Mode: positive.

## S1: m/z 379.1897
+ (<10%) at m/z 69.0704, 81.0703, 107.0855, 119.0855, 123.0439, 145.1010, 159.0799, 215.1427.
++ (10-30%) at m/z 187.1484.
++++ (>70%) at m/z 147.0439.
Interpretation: Fragments with one fitting formula: 119.0855 C9H11+. Elutes at 4.2 min.

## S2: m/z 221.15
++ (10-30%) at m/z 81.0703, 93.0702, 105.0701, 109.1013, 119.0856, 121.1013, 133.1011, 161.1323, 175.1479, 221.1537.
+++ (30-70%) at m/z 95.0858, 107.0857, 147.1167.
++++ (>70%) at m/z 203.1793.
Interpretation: Fragments with one fitting formula: 109.1013 C8H13+, 95.0858 C7H11+, 81.0703 C6H9+. Elutes at 4.2 min.

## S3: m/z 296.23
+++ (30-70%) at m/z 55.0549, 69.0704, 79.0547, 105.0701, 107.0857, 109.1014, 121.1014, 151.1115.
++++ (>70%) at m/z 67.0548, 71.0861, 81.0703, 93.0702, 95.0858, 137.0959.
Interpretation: The ion is C18H31O3+. What was isolated is the M+1 isotope of that ion. Elutes at 4.2 min.

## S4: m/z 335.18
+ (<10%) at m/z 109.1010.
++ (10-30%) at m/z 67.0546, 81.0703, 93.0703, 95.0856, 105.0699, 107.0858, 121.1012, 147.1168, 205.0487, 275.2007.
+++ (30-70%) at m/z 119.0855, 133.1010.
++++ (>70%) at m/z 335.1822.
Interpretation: Fragments with one fitting formula: 119.0855 C9H11+, 109.1010 C8H13+, 107.0858 C8H11+, 105.0699 C8H9+, 95.0856 C7H11+, 93.0703 C7H9+, 81.0703 C6H9+, 67.0546 C5H7+. Elutes at 4.2 min.

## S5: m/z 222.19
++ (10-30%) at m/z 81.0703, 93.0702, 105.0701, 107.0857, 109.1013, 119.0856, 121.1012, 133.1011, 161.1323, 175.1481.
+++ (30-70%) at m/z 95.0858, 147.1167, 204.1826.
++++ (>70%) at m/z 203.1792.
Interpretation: Unassigned. Elutes at 4.1 min.

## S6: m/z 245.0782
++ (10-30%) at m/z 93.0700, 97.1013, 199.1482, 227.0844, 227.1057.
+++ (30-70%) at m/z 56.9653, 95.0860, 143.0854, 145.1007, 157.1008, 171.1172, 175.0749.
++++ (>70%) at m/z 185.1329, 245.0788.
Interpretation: Fragments with one fitting formula: 143.0854 C11H11+, 95.0860 C7H11+, 93.0700 C7H9+. Elutes at 4.2 min.

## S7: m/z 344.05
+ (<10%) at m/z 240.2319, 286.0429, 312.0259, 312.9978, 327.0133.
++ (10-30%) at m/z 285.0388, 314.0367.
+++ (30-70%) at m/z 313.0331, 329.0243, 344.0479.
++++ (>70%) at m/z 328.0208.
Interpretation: Ion formula probably C17H11O8+. What was isolated is the M+1 isotope of that ion. Elutes at 4.1 min.

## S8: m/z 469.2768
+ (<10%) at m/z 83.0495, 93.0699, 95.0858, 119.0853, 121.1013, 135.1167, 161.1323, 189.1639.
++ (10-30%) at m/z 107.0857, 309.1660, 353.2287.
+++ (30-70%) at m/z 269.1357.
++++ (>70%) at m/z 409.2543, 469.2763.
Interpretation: Fragments with one fitting formula: 161.1323 C12H17+, 119.0853 C9H11+, 107.0857 C8H11+, 95.0858 C7H11+, 93.0699 C7H9+, 83.0495 C5H7O+. Elutes at 4.2 min.

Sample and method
Species: Euphorbiaceae
MS platform: Q-Exactive Plus
Preparation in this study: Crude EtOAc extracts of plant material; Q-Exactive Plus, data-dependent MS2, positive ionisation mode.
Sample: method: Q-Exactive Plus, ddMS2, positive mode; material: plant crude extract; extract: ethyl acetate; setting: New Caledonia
Study: New Caledonian Euphorbiaceae part1
